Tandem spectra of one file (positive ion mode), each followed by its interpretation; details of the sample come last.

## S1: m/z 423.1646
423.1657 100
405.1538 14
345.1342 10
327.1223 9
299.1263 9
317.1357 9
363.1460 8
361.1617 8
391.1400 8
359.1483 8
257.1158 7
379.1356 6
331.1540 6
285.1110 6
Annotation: Tentative composition C21H27O9+. Eluted at 300 s.

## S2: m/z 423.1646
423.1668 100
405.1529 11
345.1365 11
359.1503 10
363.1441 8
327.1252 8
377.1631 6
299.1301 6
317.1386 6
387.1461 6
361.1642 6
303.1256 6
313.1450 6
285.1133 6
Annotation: Precursor loses H2O to 405.1529, C2H4O2 to 363.1441. Eluted at 301 s.

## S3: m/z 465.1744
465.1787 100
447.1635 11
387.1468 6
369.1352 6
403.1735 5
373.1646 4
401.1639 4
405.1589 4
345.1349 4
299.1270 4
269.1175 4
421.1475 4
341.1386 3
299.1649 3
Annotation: Precursor loses H2O to 447.1635. Eluted at 301 s.

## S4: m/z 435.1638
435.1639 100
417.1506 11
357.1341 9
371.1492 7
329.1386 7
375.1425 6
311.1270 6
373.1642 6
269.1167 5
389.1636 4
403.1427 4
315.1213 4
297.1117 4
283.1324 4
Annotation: Tentative composition C22H27O9+. (p = 0.61). Eluted at 303 s.
Assigned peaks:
- 269.1167 C17H17O3+ loss of C5H10O6
- 283.1324 C18H19O3+ loss of C4H8O6
- 297.1117 C18H17O4+ loss of C4H10O5
- 311.1270 C19H19O4+ loss of C3H8O5
- 315.1213 C18H19O5+ loss of C4H8O4
- 373.1642 C21H25O6+ loss of CH2O3
- 375.1425 C20H23O7+ loss of C2H4O2
- 435.1639 C22H27O9+ (precursor)

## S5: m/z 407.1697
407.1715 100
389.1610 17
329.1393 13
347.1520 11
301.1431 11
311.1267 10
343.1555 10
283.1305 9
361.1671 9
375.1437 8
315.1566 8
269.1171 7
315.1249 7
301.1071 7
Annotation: Precursor loses CH4O to 375.1437. Eluted at 303 s.

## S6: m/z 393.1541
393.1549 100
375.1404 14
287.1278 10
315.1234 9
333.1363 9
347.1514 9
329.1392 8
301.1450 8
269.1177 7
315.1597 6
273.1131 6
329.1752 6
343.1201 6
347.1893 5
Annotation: Composition C20H25O8+; not identified further. A better scan would help confirm this. Eluted at 312 s.

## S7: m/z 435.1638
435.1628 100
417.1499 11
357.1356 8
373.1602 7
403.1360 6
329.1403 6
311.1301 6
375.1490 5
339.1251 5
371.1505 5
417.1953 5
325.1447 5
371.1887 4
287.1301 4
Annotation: Composition C22H27O9+; not identified further. A better scan would help confirm this. Eluted at 316 s.

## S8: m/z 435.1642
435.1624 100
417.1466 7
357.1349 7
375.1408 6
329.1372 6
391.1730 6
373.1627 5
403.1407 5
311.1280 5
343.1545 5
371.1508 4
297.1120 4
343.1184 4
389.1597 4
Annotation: Composition C22H27O9+; not identified further. A better scan would help confirm this. Eluted at 318 s.

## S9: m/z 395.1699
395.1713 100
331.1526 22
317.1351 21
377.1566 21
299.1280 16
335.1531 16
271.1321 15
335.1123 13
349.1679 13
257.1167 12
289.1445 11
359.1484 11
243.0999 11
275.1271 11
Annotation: Precursor loses 2 H2O to 359.1484, CH2O2 + H2O to 331.1526. Eluted at 320 s.

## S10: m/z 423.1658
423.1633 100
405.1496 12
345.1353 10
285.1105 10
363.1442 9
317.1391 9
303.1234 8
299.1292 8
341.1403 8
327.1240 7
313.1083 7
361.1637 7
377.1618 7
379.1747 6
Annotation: Composition C21H27O9+; not identified further. A better scan would help confirm this. Eluted at 321 s.

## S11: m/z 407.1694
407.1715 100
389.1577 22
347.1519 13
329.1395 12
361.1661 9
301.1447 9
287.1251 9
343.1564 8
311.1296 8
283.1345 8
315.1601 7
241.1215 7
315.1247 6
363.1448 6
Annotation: Precursor loses H2O to 389.1577. Eluted at 322 s.

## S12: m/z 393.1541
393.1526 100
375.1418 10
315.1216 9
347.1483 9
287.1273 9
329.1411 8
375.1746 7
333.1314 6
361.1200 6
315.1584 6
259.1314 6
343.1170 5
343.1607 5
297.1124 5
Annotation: Ion C20H25O8+, likely [M+H]+ of C20H24O8; structure open. (p = 0.83). Eluted at 323 s.
Assigned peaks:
- 259.1314 C16H19O3+ loss of C4H6O5
- 287.1273 C17H19O4+ loss of C3H6O4
- 315.1216 C18H19O5+ loss of C2H6O3
- 315.1584 C19H23O4+ loss of CH2O4
- 333.1314 C18H21O6+ loss of C2H4O2
- 343.1170 C19H19O6+ loss of CH6O2
- 347.1483 C19H23O6+ loss of CH2O2
- 375.1418 C20H23O7+ loss of H2O
- 393.1526 C20H25O8+ (precursor)

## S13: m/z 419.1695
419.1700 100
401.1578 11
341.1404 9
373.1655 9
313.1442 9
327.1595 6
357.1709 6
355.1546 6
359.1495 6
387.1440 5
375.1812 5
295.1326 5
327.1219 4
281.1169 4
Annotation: Tentative composition C22H27O8+. Eluted at 324 s.

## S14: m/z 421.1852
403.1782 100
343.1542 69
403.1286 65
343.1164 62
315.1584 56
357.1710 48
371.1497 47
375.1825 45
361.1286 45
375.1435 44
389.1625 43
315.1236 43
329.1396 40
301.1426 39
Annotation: Precursor loses C2H6O to 375.1435. Eluted at 331 s.

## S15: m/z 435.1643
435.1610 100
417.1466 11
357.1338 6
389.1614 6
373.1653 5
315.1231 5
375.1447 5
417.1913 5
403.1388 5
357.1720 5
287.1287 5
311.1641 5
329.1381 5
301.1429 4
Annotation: Tentative composition C22H27O9+. Eluted at 333 s.

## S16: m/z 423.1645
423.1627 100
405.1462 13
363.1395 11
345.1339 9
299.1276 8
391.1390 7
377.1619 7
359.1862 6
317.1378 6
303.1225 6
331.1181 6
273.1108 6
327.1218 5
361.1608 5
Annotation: Ion C21H27O9+, likely [M+H]+ of C21H26O9; structure open. Eluted at 334 s.

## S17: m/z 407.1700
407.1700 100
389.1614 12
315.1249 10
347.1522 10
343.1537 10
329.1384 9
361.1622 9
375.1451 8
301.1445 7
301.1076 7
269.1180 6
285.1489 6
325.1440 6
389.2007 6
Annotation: Tentative composition C21H27O8+. A better scan would help confirm this. Eluted at 335 s.

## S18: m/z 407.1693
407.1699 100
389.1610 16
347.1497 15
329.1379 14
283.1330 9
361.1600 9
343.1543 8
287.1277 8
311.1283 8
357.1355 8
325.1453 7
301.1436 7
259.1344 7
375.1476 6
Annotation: Tentative composition C21H27O8+. A better scan would help confirm this. Eluted at 336 s.

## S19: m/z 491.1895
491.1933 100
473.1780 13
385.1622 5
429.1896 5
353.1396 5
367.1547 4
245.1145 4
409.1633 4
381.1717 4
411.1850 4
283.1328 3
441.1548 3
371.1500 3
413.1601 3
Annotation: Precursor loses H2O to 473.1780. Formula candidates: C24H26F3N4O4+ 0.13. Eluted at 337 s.

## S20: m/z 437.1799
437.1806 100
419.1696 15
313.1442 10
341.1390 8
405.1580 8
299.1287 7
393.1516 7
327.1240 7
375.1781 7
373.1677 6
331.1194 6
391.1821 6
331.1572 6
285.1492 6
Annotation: Composition C22H29O9+; not identified further. A better scan would help confirm this. Eluted at 338 s.

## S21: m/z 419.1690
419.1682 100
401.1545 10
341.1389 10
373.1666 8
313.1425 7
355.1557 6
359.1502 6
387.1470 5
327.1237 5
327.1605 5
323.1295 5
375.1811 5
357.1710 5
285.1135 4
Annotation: Composition C22H27O8+; not identified further. A better scan would help confirm this. Eluted at 342 s.

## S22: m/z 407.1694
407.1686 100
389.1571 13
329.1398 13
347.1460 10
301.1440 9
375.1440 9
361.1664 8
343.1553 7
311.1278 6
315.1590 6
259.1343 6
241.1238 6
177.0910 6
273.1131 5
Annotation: Composition C21H27O8+; not identified further. A better scan would help confirm this. Eluted at 349 s.

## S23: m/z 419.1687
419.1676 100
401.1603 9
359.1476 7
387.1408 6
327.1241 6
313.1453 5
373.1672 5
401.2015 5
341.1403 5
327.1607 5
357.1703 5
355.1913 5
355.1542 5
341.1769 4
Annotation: Tentative composition C22H27O8+. Eluted at 349 s.

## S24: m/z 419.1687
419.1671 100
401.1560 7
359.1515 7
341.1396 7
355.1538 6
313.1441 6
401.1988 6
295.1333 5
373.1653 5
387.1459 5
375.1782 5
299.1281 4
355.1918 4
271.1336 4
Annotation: Tentative composition C22H27O8+. A better scan would help confirm this. Eluted at 352 s.

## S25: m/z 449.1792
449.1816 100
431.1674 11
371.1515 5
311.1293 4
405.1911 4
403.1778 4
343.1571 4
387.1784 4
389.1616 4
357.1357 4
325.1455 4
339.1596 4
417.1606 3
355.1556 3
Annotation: Composition C23H29O9+; not identified further. A better scan would help confirm this. Eluted at 354 s.

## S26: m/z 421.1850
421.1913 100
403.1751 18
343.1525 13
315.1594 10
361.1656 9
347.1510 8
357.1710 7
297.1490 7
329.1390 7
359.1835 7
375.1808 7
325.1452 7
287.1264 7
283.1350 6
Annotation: Formula candidates: C23H25N4O4+ 0.13. Eluted at 355 s.

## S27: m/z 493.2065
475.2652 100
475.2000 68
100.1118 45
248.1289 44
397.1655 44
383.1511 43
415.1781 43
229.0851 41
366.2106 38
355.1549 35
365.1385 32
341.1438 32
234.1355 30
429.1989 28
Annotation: Composition C25H33O10+; not identified further. A better scan would help confirm this. Eluted at 359 s.

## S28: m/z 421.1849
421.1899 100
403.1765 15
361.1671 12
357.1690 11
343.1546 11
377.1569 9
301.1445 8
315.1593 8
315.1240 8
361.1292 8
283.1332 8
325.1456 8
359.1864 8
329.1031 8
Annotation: Precursor loses CH2O2 + H2O to 357.1690. Eluted at 361 s.

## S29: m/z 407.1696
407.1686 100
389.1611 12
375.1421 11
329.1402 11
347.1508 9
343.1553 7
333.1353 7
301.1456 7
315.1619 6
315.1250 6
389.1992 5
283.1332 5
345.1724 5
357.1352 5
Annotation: Tentative composition C21H27O8+. A better scan would help confirm this. Eluted at 363 s.

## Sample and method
Source given for the study: environmental samples
Mass spectrometer: Q Exactive
Material: deep seawater dissolved organic matter
Setting: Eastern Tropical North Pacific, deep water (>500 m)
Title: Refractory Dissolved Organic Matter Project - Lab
